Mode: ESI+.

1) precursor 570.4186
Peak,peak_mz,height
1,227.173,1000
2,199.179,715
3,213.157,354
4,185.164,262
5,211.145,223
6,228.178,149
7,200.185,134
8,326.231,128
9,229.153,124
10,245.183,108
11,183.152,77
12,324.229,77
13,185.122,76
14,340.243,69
Ion C29H56N5O6+, likely [M+H]+ of C29H55N5O6; structure open. Likely class: Carboxylic acids and derivatives. This scan alone may not settle the call. Retention 4.0 min.
Annotated peaks: 185.164 C10H21N2O+; 199.179 C11H23N2O+; 211.145 C11H19N2O2+; 229.153 C11H21N2O3+; 324.229 C17H30N3O3+; 326.231 C18H32NO4+; 340.243 C14H34N3O6+

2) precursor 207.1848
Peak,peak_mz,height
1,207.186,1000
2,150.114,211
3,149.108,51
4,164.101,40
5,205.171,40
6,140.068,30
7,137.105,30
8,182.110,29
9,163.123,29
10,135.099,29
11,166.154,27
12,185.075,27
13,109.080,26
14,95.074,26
Ion formula probably C13H23N2+. Retention 3.6 min.

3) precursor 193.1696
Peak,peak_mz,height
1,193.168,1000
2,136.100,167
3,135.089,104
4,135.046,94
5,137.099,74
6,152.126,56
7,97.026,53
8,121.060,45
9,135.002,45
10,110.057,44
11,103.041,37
Ion C12H21N2+, likely [M+H]+ of C12H20N2; structure open. Retention 3.5 min.

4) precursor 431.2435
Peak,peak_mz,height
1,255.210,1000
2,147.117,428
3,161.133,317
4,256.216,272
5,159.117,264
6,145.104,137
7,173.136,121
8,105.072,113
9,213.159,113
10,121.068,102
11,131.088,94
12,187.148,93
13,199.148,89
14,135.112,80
Likely Androsterone glucuronide, CC12CCC3C(CCC4CC(OC5OC(C(=O)O)C(O)C(O)C5O)CCC43C)C1CCC2=O or a close isomer (C25H38O8, [M+H-2H2O]+). Retention 4.6 min.
Annotated peaks: 147.117 C11H15+; 159.117 C12H15+; 161.133 C12H17+; 187.148 C14H19+; 199.148 C15H19+; 255.210 C19H27+
Chance of each structure for C25H38O8 [M+H-2H2O]+: 0.77 Androsterone glucuronide, CC12CCC3C(CCC4CC(OC5OC(C(=O)O)C(O)C(O)C5O)CCC43C)C1CCC2=O; 0.06 5alpha-dihydrotestosterone 17-O-(beta-glucuronate), CC12CCC(=O)CC1CCC1C2CCC2(C)C(OC3OC(C(=O)O)C(O)C(O)C3O)CCC12; 0.17 none of these

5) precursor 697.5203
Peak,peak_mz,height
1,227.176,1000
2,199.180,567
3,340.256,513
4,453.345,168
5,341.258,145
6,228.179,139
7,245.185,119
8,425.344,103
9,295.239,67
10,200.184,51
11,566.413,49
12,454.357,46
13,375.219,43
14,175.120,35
Ion C36H69N6O7+, likely [M+H]+ of C36H68N6O7; structure open. Likely class: Carboxylic acids and derivatives. Retention 4.5 min.
Annotated peaks: 199.180 C11H23N2O+; 227.176 C12H23N2O2+; 245.185 C12H25N2O3+; 453.345 C24H45N4O4+; 454.357 C20H48N5O6+; 566.413 C31H56N3O6+
Chance of each structure for C36H68N6O7 [M+H]+: 0.33 CC(C)CC(N)C(=O)NC(CC(C)C)C(=O)NC(CC(C)C)C(=O)NC(CC(C)C)C(=O)NC(CC(C)C)C(=O)NC(CC(C)C)C(=O)O; 0.67 none of these

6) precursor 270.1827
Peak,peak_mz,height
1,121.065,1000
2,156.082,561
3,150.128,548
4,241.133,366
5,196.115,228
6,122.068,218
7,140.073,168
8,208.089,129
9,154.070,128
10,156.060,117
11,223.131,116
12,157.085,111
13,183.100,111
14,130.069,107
Composition C18H24NO+; not identified further. This scan alone may not settle the call. Retention 3.5 min.

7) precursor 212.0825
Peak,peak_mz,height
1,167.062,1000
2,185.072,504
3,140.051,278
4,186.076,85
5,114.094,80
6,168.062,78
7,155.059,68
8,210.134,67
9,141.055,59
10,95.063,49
Precursor loses HCN to 185.072, CH3NO to 167.062. No formula scored well. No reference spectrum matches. Retention 4.2 min.

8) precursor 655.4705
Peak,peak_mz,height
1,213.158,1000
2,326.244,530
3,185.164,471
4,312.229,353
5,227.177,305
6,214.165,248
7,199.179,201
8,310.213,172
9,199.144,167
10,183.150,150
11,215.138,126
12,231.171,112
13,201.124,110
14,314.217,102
Tentatively CC(C)CC(N)C(=O)NC(CC(C)C)C(=O)NC(CC(C)C)C(=O)NC(C(=O)NC(C(=O)NC(C(=O)O)C(C)C)C(C)C)C(C)C or a related isomer (C33H62N6O7, [M+H]+). Retention 4.0 min.
Annotated peaks: 183.150 C10H19N2O+; 185.164 C10H21N2O+; 199.144 C10H19N2O2+; 199.179 C11H23N2O+; 201.124 C9H17N2O3+; 214.165 C9H20N5O+; 215.138 C10H19N2O3+; 227.177 C17H23+; 231.171 C11H23N2O3+; 314.217 C14H28N5O3+

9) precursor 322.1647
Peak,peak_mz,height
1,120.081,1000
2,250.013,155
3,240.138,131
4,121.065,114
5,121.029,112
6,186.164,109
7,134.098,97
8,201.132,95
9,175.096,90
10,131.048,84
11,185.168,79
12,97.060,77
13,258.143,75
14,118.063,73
Ion formula probably C17H24NO5+. Retention 3.9 min.
Annotated peaks: 120.081 C8H10N+; 121.029 C7H5O2+; 121.065 C8H9O+; 131.048 C9H7O+; 175.096 C8H15O4+; 240.138 C16H18NO+

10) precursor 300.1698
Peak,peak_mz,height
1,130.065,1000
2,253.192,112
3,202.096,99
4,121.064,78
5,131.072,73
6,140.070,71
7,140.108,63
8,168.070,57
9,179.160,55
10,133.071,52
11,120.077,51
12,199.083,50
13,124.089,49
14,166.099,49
Ion formula probably C17H22N3O2+. Retention 3.6 min.
Annotated peaks: 120.077 C3H10N3O2+; 121.064 C8H9O+; 130.065 C9H8N+; 140.070 C7H10NO2+; 140.108 C8H14NO+; 202.096 C11H12N3O+

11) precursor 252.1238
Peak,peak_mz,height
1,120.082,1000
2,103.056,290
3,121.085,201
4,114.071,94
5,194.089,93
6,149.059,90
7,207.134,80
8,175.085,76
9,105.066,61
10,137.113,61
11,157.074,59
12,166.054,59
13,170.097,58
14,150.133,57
Precursor loses C5H8O4 to 120.082. Candidate ion formulas, none certain: C13H18NO4+ 0.24. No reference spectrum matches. Retention 3.5 min.

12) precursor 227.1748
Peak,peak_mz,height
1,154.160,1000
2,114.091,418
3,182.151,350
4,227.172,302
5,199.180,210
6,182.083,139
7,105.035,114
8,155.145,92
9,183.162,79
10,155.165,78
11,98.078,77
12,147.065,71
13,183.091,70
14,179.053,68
Ion formula probably C12H23N2O2+. Possibly formed in the source. Retention 3.6 min.
Annotated peaks: 105.035 C7H5O+; 114.091 C6H12NO+; 154.160 C10H20N+; 199.180 C11H23N2O+

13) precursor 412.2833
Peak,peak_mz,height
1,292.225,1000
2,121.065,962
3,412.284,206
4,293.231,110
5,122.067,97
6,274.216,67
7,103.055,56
Ion C26H38NO3+, likely [M+H]+ of C26H37NO3; structure open. Retention 4.4 min.
Annotated peaks: 103.055 C8H7+; 121.065 C8H9O+; 274.216 C18H28NO+; 292.225 C18H30NO2+; 412.284 precursor

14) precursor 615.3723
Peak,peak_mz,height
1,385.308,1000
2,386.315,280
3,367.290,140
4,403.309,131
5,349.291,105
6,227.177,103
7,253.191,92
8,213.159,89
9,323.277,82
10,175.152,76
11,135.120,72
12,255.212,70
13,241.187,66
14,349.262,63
Ion C32H55O11+, likely [M+H]+ of C32H54O11; structure open. Likely class: Steroids and steroid derivatives. Retention 4.5 min.
Annotated peaks: 227.177 C17H23+; 255.212 C19H27+; 349.291 C19H41O5+; 385.308 C26H41O2+

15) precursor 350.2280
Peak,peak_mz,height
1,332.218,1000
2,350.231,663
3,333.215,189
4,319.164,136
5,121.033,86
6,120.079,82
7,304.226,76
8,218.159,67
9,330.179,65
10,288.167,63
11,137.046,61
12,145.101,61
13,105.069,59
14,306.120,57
Composition C20H32NO4+; not identified further. This scan alone may not settle the call. Retention 3.7 min.
Annotated peaks: 105.069 C8H9+; 145.101 C11H13+; 304.226 C19H30NO2+; 332.218 C20H30NO3+; 350.231 precursor
Chance of each structure for C20H31NO4 [M+H]+: 0.16 2-hydroxy-5-(tridecanoylamino)benzoic acid, CCCCCCCCCCCCC(=O)Nc1ccc(O)c(C(=O)O)c1; 0.84 none of these

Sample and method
Source given for the study: animalia
Instrument: maXis
Preparation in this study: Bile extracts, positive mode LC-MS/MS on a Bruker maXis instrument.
Material: bile
Method: positive mode LC-MS/MS, maXis
Title: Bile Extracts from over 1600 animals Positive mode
